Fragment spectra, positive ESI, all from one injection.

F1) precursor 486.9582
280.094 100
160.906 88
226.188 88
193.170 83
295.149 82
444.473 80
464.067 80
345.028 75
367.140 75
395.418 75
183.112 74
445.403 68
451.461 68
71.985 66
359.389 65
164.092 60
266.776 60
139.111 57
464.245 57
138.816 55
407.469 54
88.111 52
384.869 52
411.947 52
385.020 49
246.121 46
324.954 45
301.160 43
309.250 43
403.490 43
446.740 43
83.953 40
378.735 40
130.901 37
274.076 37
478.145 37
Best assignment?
Reads as multiply charged ion. This ion alone may not settle the call. The spectrum may be mixed. Retention 1675 s. Collision energy 15.

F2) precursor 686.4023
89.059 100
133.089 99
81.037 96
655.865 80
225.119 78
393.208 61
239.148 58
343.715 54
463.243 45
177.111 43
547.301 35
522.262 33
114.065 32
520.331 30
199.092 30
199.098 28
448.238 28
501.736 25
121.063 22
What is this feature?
Reads as multiply charged ion. This ion alone may not settle the call. The spectrum may be mixed. Retention 1669 s. Collision energy 15.

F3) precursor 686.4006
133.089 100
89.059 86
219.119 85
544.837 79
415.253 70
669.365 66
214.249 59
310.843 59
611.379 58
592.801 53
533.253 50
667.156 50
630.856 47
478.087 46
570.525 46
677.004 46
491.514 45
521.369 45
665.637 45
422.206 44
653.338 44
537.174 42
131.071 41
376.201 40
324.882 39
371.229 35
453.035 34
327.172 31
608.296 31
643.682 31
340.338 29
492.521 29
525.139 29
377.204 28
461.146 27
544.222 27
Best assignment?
Reads as multiply charged ion. This ion alone may not settle the call. The spectrum may be mixed. Retention 1678 s. Collision energy 15.

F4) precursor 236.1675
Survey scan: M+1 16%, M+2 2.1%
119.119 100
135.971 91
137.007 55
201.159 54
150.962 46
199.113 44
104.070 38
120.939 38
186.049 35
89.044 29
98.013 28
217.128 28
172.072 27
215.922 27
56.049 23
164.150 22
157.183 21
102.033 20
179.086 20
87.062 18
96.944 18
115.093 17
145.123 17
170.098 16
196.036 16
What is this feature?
Low-mass fragments fit 104.070 C4H10NO2+. No formula scored well. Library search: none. Retention 1672 s. Collision energy 15.

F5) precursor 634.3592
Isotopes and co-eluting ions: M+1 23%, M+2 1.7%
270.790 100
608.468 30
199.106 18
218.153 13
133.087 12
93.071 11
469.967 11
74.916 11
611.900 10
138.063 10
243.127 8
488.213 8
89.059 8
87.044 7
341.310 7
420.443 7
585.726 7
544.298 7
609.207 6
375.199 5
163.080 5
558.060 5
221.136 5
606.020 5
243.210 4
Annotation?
Low-mass fragments fit 89.059 C4H9O2+, 87.044 C4H7O2+. No formula scored well. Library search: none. Retention 1673 s. Collision energy 15.

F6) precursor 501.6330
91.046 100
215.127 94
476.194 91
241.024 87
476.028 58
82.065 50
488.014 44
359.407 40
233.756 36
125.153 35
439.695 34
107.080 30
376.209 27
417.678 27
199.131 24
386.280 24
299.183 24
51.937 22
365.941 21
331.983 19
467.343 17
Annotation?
Reads as multiply charged ion. This ion alone may not settle the call. The spectrum may be mixed. Retention 1678 s. Collision energy 15.

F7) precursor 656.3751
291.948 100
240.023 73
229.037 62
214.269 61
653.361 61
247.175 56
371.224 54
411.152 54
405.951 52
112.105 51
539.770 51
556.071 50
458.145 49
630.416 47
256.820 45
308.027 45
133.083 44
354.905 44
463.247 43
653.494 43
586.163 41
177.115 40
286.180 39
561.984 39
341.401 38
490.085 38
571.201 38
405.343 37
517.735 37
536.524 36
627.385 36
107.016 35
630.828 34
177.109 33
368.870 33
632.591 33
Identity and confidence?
Reads as multiply charged ion. This ion alone may not settle the call. The spectrum may be mixed. Retention 1674 s. Collision energy 15.

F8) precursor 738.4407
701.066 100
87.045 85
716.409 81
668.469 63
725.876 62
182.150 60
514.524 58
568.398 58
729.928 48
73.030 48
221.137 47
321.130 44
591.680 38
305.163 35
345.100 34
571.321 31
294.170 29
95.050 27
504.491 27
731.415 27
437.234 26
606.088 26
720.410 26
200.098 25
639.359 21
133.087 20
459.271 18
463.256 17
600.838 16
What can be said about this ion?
Low-mass fragments fit 87.045 C4H7O2+, 73.030 C3H5O2+. No formula scored well. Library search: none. The spectrum may be mixed. Retention 1670 s. Collision energy 15.

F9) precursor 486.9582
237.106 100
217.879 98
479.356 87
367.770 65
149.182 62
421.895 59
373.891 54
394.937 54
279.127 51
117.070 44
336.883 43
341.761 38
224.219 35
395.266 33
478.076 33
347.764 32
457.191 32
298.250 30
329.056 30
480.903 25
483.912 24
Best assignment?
Reads as multiply charged ion. This ion alone may not settle the call. The spectrum may be mixed. Retention 1675 s. Collision energy 15.

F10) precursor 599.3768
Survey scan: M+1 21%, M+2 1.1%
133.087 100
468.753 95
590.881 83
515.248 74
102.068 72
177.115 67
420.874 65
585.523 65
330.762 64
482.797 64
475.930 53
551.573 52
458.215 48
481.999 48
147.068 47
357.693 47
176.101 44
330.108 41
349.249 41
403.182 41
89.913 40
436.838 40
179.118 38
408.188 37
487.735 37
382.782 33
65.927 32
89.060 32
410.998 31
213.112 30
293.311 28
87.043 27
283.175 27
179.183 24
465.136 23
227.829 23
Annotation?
Reads as multiply charged ion. This ion alone may not settle the call. Retention 1676 s. Collision energy 15.

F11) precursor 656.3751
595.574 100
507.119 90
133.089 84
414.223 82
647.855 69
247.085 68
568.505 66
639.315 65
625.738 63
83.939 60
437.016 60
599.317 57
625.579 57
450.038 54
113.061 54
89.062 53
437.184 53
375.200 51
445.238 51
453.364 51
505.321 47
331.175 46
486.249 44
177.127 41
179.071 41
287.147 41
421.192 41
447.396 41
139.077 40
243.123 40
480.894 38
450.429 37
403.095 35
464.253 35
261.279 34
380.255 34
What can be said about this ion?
Reads as multiply charged ion. This ion alone may not settle the call. The spectrum may be mixed. Retention 1674 s. Collision energy 15.

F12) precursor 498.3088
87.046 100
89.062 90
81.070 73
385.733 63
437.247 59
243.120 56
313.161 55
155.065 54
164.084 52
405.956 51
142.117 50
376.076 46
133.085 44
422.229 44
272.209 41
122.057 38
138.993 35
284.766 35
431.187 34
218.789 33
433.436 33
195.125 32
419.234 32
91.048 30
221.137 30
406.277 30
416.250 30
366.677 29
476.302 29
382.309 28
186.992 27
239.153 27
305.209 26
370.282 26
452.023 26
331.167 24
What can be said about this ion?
Reads as multiply charged ion. This ion alone may not settle the call. The spectrum may be mixed. Retention 1673 s. Collision energy 15.

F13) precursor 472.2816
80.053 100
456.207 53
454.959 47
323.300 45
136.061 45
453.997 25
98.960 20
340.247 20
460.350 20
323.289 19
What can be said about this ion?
Reads as multiply charged ion. This ion alone may not settle the call. The spectrum may be mixed. Retention 1670 s. Collision energy 15.

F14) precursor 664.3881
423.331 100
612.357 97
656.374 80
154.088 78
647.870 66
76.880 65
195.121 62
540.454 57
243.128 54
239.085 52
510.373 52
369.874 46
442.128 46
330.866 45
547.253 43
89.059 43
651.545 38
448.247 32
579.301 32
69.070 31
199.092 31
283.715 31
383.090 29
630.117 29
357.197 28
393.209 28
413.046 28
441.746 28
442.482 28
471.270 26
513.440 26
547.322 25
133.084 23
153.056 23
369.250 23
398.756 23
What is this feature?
Low-mass fragments fit 89.059 C4H9O2+, 69.070 C5H9+. Often a marker: 89.059 (polyethylene glycol unit); isomers are possible. No formula scored well. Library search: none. The spectrum may be mixed. Retention 1670 s. Collision energy 15.

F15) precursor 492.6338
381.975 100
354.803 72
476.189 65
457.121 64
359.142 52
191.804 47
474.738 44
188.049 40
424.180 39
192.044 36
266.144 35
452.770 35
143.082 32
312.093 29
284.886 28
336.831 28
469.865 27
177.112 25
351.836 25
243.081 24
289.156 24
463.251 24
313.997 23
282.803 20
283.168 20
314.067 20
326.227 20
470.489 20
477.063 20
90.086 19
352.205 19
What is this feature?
Reads as multiply charged ion. This ion alone may not settle the call. The spectrum may be mixed. Retention 1677 s. Collision energy 15.

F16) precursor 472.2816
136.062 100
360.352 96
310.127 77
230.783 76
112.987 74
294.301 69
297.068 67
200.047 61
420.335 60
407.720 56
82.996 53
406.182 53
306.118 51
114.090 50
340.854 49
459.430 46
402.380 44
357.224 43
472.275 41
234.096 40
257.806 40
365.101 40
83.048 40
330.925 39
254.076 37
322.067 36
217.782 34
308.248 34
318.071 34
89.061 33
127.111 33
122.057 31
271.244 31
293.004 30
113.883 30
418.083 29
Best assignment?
Reads as multiply charged ion. This ion alone may not settle the call. The spectrum may be mixed. Retention 1669 s. Collision energy 15.

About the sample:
Instrument: Waters SYNAPT G2-S
